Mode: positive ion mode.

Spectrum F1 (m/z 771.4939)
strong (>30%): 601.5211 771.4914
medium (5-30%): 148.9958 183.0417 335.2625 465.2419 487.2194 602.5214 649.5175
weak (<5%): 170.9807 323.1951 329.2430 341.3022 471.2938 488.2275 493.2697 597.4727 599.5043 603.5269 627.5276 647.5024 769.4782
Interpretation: Tentative composition C43H73NaO8P+. Another ion of the same compound would help confirm this. Elutes at 11.9 min.
Assigned peaks: 170.9807 C4H5NaO4P+ | 329.2430 C20H34NaO2+ | 465.2419 C25H38O6P+ | 487.2194 C25H37NaO6P+ | 601.5211 C39H69O4+ | 647.5024 C41H68NaO4+ | 649.5175 C41H70NaO4+ | 771.4914 C43H73NaO8P+ precursor

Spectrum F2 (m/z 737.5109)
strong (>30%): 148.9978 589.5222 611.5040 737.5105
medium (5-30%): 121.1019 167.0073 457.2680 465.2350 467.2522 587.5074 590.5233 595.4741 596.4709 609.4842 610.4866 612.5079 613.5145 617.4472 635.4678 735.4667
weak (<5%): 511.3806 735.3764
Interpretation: Tentatively CCCCCC=CCC=CCCCCCCCCCCCC(=O)OC(COC(=O)CCCCCCCCCCCC)COP(=O)(O)OCC or a related isomer (C40H75O8P, [M+Na]+). Likely class: Glycerophospholipids. Elutes at 12.1 min.
Ranked candidates for C40H75O8P [M+Na]+: CCCCCC=CCC=CCCCCCCCC(=O)OC(COC(=O)CCCCCCCCCCCCCCCC)COP(=O)(O)OCC (0.30) | CCCC=CCC=CCCCCCCCC(=O)OC(COC(=O)CCCCCCCCCCCCCCCCCC)COP(=O)(O)OCC (0.07) | CCCCCC=CCC=CCCCCCCCCCC(=O)OC(COC(=O)CCCCCCCCCCCCCC)COP(=O)(O)OCC (0.06) | CCCCCC=CCC=CCCCCCCCCCCCC(=O)OC(COC(=O)CCCCCCCCCCCC)COP(=O)(O)OCC (0.04) | not listed (0.53)
Assigned peaks: 121.1019 C9H13+ | 148.9978 C2H7NaO4P+ | 167.0073 C2H9NaO5P+ | 465.2350 C23H39NaO6P+ | 467.2522 C23H41NaO6P+ | 589.5222 C38H69O4+ | 595.4741 C39H63O4+ | 613.5145 C38H70NaO4+ | 737.5105 C40H75NaO8P+ precursor

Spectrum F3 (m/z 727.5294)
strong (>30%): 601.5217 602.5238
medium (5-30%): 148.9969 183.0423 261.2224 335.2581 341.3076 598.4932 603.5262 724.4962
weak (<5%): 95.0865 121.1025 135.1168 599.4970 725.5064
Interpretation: Likely formula C41H75O8P ([M+H]+, ion C41H76O8P+). Likely class: Glycerophospholipids. Elutes at 12.2 min.
Ranked candidates for C41H75O8P [M+H]+: CCC=CCC=CCC=CCCCCCCCC(=O)OC(COC(=O)CCCCCCCCCCCCCCCCC)COP(=O)(O)OCC (0.30) | CCCCCC=CCC=CCCCCCCCCCC(=O)OC(COC(=O)CCCCCCCC=CCCCCCC)COP(=O)(O)OCC (0.05) | not listed (0.65)
Assigned peaks: 95.0865 C7H11+ | 135.1168 C10H15+ | 261.2224 C18H29O+ | 335.2581 C21H35O3+ | 598.4932 C39H66O4+• | 601.5217 C39H69O4+

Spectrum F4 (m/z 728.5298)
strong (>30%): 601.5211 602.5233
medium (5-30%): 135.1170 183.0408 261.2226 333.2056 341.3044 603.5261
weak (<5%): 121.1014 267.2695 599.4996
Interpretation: Likely formula C41H75O8P ([M+H]+, ion C41H76O8P+). What was isolated is the M+1 isotope of that ion. Elutes at 12.3 min.

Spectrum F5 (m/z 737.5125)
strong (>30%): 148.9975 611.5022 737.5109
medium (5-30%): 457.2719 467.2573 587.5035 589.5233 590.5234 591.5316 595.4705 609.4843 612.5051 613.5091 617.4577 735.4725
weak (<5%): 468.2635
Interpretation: Tentatively CCCCCC=CCC=CCCCCCCCCCCCC(=O)OC(COC(=O)CCCCCCCCCCCC)COP(=O)(O)OCC or a related isomer (C40H75O8P, [M+Na]+). Likely class: Glycerophospholipids. Elutes at 12.8 min.
Ranked candidates for C40H75O8P [M+Na]+: CCCCCC=CCC=CCCCCCCCC(=O)OC(COC(=O)CCCCCCCCCCCCCCCC)COP(=O)(O)OCC (0.30) | CCCC=CCC=CCCCCCCCC(=O)OC(COC(=O)CCCCCCCCCCCCCCCCCC)COP(=O)(O)OCC (0.07) | CCCCCC=CCC=CCCCCCCCCCC(=O)OC(COC(=O)CCCCCCCCCCCCCC)COP(=O)(O)OCC (0.06) | CCCCCC=CCC=CCCCCCCCCCCCC(=O)OC(COC(=O)CCCCCCCCCCCC)COP(=O)(O)OCC (0.04) | not listed (0.53)
Assigned peaks: 148.9975 C2H7NaO4P+ | 457.2719 C24H42O6P+ | 737.5109 C40H75NaO8P+ precursor

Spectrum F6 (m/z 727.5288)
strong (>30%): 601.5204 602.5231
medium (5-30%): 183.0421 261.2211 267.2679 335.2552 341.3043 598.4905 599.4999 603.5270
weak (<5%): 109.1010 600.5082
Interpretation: Likely formula C41H75O8P ([M+H]+, ion C41H76O8P+). Likely class: Glycerophospholipids. Elutes at 13.2 min.
Ranked candidates for C41H75O8P [M+H]+: CCC=CCC=CCC=CCCCCCCCC(=O)OC(COC(=O)CCCCCCCCCCCCCCCCC)COP(=O)(O)OCC (0.30) | CCCCCC=CCC=CCCCCCCCCCC(=O)OC(COC(=O)CCCCCCCC=CCCCCCC)COP(=O)(O)OCC (0.05) | not listed (0.65)
Assigned peaks: 109.1010 C8H13+ | 261.2211 C18H29O+ | 267.2679 C18H35O+ | 341.3043 C21H41O3+ | 599.4999 C39H67O4+ | 601.5204 C39H69O4+ | 602.5231 C39H70O4+•

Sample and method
Source given for the study: food metagenome
MS platform: maXis
Sample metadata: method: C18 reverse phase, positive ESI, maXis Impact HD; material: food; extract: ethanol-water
Project: GFOP - Food - Plate1-26;28
Repository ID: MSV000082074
